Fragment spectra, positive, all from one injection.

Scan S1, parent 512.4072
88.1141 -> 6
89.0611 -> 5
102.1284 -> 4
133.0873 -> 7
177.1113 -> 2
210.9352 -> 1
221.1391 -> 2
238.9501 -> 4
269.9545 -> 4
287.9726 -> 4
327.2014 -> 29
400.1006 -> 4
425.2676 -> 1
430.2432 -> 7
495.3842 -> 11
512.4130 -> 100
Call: Mass differences fit NH3 to 495.3842. Small ions: 102.1284 C6H16N+. No confident formula. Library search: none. Retention time: 12.5 min.

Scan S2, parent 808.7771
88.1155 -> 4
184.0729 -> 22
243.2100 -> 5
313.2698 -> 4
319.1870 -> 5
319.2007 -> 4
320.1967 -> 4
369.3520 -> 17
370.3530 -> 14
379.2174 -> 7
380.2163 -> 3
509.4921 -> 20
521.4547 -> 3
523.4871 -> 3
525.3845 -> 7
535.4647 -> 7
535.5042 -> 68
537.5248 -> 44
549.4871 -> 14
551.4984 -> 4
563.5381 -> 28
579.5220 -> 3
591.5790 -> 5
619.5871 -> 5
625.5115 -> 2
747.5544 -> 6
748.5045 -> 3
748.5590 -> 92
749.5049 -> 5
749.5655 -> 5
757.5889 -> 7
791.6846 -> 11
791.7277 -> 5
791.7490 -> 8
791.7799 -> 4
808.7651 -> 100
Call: The ion is C51H102NO5+. Retention time: 10.7 min.

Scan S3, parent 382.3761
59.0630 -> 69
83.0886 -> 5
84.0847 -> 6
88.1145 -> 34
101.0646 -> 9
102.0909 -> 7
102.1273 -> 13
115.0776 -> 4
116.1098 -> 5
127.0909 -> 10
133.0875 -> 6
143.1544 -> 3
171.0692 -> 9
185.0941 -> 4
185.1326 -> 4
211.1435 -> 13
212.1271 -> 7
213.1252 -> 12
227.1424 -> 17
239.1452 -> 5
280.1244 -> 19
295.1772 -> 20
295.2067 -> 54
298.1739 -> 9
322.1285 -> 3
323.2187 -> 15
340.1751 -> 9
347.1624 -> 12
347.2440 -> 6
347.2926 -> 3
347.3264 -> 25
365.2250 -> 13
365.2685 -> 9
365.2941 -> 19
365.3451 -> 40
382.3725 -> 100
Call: Small ions: 143.1544 C8H19N2+, 102.1273 C6H16N+. No confident formula. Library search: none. Retention time: 4.4 min.

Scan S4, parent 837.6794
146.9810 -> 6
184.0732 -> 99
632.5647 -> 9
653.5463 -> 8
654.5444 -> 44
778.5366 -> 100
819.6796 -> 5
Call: Tentative composition C49H94N2O6P+. Estimated probability 0.79. Retention time: 7.4 min.

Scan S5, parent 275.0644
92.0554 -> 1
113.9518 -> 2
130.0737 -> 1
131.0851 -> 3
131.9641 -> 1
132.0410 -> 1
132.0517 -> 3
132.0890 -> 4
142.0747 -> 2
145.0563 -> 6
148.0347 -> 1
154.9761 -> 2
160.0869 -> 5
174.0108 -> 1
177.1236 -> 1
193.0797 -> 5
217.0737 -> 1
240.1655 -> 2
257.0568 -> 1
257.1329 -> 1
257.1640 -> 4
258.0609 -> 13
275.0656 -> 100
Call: No confident formula. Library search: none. Retention time: 0.4 min.

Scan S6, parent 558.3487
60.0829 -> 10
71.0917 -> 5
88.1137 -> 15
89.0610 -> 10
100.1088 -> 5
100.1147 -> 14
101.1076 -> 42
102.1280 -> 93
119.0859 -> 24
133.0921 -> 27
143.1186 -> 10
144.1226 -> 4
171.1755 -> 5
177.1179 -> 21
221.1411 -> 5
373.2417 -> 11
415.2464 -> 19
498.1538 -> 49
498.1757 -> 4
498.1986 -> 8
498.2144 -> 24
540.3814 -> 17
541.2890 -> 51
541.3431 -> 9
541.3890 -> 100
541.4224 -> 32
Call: Small ions: 143.1186 C7H15N2O+, 119.0859 C9H11+, 102.1280 C6H16N+, 101.1076 C5H13N2+. No confident formula. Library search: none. Retention time: 0.9 min.

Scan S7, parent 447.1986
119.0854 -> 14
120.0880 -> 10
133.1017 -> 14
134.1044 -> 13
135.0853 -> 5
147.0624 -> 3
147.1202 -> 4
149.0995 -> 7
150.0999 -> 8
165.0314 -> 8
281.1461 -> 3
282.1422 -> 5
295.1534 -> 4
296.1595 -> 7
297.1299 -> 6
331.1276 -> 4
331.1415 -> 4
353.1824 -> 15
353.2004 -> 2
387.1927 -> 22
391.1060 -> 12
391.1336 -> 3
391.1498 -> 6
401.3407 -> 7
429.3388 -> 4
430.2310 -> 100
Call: Small ions: 133.1017 C10H13+, 119.0854 C9H11+. No confident formula. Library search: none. Retention time: 0.8 min.

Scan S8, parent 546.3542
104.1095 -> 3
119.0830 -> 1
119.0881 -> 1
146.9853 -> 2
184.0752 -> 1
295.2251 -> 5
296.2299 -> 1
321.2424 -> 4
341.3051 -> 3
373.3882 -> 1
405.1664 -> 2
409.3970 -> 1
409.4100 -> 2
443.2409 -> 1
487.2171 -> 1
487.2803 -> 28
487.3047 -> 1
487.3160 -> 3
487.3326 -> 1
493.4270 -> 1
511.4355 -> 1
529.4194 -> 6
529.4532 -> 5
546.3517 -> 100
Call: Tentative composition C26H54NNaO7P+. Estimated probability 0.56. Retention time: 3.2 min.

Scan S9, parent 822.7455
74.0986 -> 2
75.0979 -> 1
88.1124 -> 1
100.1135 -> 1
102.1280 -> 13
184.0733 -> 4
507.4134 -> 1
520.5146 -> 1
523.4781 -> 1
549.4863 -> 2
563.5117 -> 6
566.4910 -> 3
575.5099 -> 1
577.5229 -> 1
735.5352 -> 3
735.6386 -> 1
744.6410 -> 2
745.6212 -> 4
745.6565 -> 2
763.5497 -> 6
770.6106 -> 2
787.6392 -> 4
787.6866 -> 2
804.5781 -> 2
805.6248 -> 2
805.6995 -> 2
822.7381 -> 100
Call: Small ions: 102.1280 C6H16N+, 88.1124 C5H14N+. No confident formula. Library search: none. Retention time: 9.5 min.

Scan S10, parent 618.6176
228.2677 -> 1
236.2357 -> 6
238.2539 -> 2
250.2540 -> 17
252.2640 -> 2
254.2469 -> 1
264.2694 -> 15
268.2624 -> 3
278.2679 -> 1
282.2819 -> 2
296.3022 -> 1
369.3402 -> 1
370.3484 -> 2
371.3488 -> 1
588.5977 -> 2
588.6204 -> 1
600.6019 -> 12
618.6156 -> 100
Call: The ion is C41H80NO2+. Class: Sphingolipids. This scan alone may not settle the call. Estimated probability 0.98. Retention time: 8.7 min.

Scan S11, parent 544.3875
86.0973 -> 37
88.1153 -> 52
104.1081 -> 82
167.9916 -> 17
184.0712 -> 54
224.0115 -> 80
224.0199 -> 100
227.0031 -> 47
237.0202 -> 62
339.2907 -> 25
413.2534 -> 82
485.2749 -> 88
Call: Small ions: 104.1081 C5H14NO+, 86.0973 C5H12N+. No confident formula. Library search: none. Retention time: 3.8 min.

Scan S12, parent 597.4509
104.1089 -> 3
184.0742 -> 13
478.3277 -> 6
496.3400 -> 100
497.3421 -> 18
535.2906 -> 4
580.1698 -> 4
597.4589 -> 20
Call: Tentative composition C36H62NaO5+. Another ion of the same compound would help confirm this. Some main peaks are unassigned, so the spectrum may be mixed. Retention time: 1.6 min.

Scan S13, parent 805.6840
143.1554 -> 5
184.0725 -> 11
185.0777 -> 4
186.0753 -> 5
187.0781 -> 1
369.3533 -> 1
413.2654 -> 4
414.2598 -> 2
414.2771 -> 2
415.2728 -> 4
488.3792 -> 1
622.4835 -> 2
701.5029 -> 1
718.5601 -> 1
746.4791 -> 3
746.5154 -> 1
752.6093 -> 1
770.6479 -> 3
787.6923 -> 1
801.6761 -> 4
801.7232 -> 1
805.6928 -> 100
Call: Mass differences fit H2O + NH3 to 770.6479. Small ions: 143.1554 C8H19N2+. No confident formula. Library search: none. Retention time: 7.9 min.

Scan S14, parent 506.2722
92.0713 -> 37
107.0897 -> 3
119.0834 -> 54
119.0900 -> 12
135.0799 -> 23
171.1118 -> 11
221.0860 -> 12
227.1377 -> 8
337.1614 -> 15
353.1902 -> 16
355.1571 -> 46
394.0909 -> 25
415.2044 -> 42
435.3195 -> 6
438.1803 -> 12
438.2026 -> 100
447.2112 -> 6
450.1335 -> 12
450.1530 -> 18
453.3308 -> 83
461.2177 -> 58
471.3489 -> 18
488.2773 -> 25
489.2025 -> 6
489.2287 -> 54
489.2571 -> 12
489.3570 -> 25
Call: Mass differences fit C2H7N to 461.2177. Small ions: 92.0713 C3H10NO2+. No confident formula. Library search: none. Retention time: 0.8 min.

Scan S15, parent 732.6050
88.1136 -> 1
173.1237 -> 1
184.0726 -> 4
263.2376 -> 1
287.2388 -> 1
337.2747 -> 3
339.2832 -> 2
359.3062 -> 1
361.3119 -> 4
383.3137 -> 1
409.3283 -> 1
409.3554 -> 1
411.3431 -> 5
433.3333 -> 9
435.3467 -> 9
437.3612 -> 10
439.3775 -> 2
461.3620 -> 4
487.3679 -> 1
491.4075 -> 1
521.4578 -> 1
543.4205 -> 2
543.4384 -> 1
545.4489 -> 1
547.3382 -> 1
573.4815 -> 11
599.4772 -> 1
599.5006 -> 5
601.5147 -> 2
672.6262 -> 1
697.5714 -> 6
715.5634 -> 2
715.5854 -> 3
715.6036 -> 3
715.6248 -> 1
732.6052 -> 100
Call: Mass differences fit NH3 to 715.5854, H2O + NH3 to 697.5714. No confident formula. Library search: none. Retention time: 8.7 min.

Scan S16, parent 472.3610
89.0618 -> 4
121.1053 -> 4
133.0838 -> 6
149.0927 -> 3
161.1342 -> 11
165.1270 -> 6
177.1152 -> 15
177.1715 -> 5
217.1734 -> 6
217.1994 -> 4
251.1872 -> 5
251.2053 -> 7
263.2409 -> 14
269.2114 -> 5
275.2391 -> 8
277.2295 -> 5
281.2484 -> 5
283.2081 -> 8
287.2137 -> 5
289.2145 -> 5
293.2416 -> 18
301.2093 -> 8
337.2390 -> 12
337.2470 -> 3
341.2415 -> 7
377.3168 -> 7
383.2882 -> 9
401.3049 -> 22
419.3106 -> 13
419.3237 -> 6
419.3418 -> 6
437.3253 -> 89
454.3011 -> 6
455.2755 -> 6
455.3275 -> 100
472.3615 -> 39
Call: Mass differences fit H2O + NH3 to 437.3253. Tentative composition C26H50NO6+. The call may need more than this one scan. Retention time: 0.5 min.

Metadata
Run details: method: reversed-phase LC-MS, positive mode, QTOF; run type: pooled QC
Data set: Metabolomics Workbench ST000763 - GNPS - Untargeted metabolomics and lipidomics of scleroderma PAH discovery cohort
